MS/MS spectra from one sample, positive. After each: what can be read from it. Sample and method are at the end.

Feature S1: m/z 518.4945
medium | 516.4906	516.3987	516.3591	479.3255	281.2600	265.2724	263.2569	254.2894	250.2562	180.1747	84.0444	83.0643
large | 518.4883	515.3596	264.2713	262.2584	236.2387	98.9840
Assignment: Small ions: 84.0444 C4H6NO+. No confident formula. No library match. tR 567 s.

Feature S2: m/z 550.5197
small | 270.2425 [C16H32NO2+]	250.2545	248.1865	156.1403	105.0731	101.0712	95.0849 [C7H11+]
medium | 548.4540	533.4645	288.2838	252.2688 [C17H34N+]	137.1325 [C10H17+]	118.0841	109.0999
large | 550.5191 [C35H68NO3+ precursor]	533.5169	532.5099 [C35H66NO2+]	270.2819
Assignment: C35H68NO3+; most likely C35H67NO3 as [M+H]+. No structure assigned. Likely class: Sphingolipids. tR 563 s.

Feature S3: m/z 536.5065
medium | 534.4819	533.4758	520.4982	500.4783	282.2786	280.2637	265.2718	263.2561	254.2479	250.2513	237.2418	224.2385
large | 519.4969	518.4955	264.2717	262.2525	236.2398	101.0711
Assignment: Composition C34H66NO3+; not identified further. This scan alone may not settle the call. tR 563 s.

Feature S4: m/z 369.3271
small | 367.3080	354.3083	333.7838	324.3273	213.1414	201.1382	200.1303	199.1232 [C13H15N2+]	185.1078 [C12H13N2+]	175.1239	174.1135	172.1007	160.1051	117.0877
medium | 188.1246	186.1173
large | 369.3273 [C25H41N2+ precursor]	187.1238 [C12H15N2+]
Assignment: Best ion formula, uncertain: C25H41N2+. This scan alone may not settle the call. tR 566 s.

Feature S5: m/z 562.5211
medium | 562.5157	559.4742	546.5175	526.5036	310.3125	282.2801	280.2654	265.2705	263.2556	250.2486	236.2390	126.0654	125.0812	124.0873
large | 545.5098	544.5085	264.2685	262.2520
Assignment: Best ion formula, uncertain: C36H68NO3+. This scan alone may not settle the call. tR 568 s.

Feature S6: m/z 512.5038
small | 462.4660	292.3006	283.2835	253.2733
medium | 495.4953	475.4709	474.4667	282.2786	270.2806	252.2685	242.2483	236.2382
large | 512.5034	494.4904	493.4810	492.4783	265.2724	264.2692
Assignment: Probably Cer 32:0;O2, C32H65NO3, as [M+H]+. tR 563 s.

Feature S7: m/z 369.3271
small | 367.3100	355.3020	213.1396 [C14H17N2+]	211.1261	209.1157	201.1348	200.1343	199.1242 [C13H15N2+]	188.1263	187.0943	185.1049	174.1160	171.0911 [C11H11N2+]	154.0953
medium | 354.3007	186.1162 [C12H14N2+•]
large | 369.3260 [C25H41N2+ precursor]	187.1238 [C12H15N2+]
Assignment: Best ion formula, uncertain: C25H41N2+. This scan alone may not settle the call. tR 565 s.

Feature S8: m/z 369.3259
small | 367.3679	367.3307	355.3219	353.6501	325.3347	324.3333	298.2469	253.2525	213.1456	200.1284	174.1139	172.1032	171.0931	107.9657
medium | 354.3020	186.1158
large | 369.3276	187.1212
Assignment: Best ion formula, uncertain: C25H41N2+. This scan alone may not settle the call. tR 563 s.

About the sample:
Sample origin: Homo sapiens
Acquired on: maXis
Study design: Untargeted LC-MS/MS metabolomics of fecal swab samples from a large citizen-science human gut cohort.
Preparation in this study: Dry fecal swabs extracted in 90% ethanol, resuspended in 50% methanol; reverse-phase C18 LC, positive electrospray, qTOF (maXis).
Clinical group: unhealthy (not otherwise specified)
Material: feces
Extract: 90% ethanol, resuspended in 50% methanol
Study: AmericanGut3K dataset
Accession: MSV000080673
